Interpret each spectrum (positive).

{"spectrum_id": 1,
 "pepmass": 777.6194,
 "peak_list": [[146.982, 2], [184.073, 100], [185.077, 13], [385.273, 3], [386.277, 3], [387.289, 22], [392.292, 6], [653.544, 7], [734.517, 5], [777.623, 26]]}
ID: [M+H]+ of PC 35:0, C43H86NO8P. The selected precursor is its M+1 isotope peak. Estimated probability 0.93. RT 480 s. Energy setting: 23.

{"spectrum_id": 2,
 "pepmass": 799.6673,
 "peak_list": [[184.073, 100, "C5H15NO4P+"], [799.661, 2, "precursor"]]}
ID: Ion C46H92N2O6P+, likely [M+H]+ of C46H91N2O6P; structure open. Estimated probability 0.88. RT 480 s. Energy setting: 23.

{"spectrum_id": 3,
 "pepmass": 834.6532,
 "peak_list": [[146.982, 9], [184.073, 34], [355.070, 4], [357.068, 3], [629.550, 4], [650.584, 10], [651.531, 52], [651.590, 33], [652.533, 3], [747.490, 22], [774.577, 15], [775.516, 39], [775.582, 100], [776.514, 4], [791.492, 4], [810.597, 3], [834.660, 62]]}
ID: Ion formula C47H91N2NaO6P+; adduct and structure open. The selected precursor is its M+1 isotope peak. RT 480 s. Energy setting: 23.

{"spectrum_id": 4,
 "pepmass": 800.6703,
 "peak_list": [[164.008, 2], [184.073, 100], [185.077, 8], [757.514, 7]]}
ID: [M+H]+ of SM 41:2;O2, C46H91N2O6P. The selected precursor is its M+1 isotope peak. Estimated probability 0.90. RT 481 s. Energy setting: 23.

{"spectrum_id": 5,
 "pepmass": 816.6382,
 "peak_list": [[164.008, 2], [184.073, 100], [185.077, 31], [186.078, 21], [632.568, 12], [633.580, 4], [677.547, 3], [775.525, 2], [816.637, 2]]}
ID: Probably PC 38:2, C46H88NO8P, as [M+H]+. The selected precursor is its M+2 isotope peak. Estimated probability 0.85. RT 482 s. Energy setting: 23.

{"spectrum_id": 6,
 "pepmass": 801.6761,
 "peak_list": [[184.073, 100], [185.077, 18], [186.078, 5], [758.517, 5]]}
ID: [M+H]+ of SM 41:2;O2, C46H91N2O6P. The selected precursor is its M+2 isotope peak. Estimated probability 0.90. RT 482 s. Energy setting: 23.

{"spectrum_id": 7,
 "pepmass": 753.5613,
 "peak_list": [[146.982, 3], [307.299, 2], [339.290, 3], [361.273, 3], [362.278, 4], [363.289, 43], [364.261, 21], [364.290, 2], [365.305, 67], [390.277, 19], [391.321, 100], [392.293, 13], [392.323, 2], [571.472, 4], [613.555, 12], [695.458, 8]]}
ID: Tentative composition C43H79NO7P+. The selected precursor is its M+1 isotope peak. Estimated probability 0.75. RT 482 s. Energy setting: 23.

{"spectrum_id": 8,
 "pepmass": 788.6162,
 "peak_list": [[184.073, 100, "C5H15NO4P+"], [788.616, 25, "precursor"]]}
ID: Probably PC 36:1, C44H86NO8P, as [M+H]+. A better scan would help confirm this. Estimated probability 0.88. RT 482 s. Energy setting: 23.

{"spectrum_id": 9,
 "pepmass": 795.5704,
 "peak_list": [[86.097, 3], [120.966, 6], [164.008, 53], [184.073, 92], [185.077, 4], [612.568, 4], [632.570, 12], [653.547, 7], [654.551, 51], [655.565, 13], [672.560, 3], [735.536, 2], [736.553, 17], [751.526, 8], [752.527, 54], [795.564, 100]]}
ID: Ion formula C45H81NO8P+; adduct and structure open. Class: Glycerophospholipids. The selected precursor is its M+1 isotope peak. Estimated probability 0.96. RT 484 s. Energy setting: 23.

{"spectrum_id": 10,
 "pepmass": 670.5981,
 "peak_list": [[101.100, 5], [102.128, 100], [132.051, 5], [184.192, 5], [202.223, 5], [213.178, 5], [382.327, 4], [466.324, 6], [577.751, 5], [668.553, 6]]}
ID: Ion formula C40H80NO6+; adduct and structure open. Class: Glycerolipids. A better scan would help confirm this. Estimated probability 0.97. RT 485 s. Energy setting: 23.

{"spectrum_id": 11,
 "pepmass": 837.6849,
 "peak_list": [[146.982, 7], [184.073, 100, "C5H15NO4P+"], [632.569, 4], [652.537, 3], [653.547, 5], [654.550, 22], [777.538, 3], [778.543, 39], [819.662, 2]]}
ID: Probably SM 44:4;O2, C49H93N2O6P, as [M+H]+. Estimated probability 0.79. The spectrum may be mixed. RT 485 s. Energy setting: 23.

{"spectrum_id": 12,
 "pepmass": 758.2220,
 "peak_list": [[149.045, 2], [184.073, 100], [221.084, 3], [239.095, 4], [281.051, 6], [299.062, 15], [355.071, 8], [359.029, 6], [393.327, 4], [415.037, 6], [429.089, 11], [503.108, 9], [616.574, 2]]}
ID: Reads as siloxane background ion. Estimated probability 0.95. The spectrum may be mixed. RT 485 s. Energy setting: 23.

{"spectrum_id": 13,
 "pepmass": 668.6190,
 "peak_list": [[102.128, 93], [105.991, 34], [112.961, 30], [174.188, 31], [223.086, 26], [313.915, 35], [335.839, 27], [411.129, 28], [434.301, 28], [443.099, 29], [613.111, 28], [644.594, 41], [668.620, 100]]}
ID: Tentative composition C41H82NO5+. A better scan would help confirm this. Some main peaks are unassigned, so the spectrum may be mixed. RT 485 s. Energy setting: 23.

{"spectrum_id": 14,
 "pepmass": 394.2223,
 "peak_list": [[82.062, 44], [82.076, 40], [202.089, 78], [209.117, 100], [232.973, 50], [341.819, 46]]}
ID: Tentative composition C21H32NO6+. RT 486 s. Energy setting: 23.

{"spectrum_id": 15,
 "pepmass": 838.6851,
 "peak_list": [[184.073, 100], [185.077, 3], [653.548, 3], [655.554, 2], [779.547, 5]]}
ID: Probably SM 44:4;O2, C49H93N2O6P, as [M+H]+. The selected precursor is its M+1 isotope peak. Estimated probability 0.73. The spectrum may be mixed. RT 486 s. Energy setting: 23.

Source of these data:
Organism: Homo sapiens
Instrument: Thermo Orbitrap Exploris 240
Sample metadata: material: cultured fibroblast cells; time: 24 hours post infection; strain: HFF-hTERT fibroblasts; treatment: HCMV infection (TB40/E-GFP); chromatography: Reversed phase; Phenomenex Kinetex C18 (100 x 2.1mm,2.6um)
Study: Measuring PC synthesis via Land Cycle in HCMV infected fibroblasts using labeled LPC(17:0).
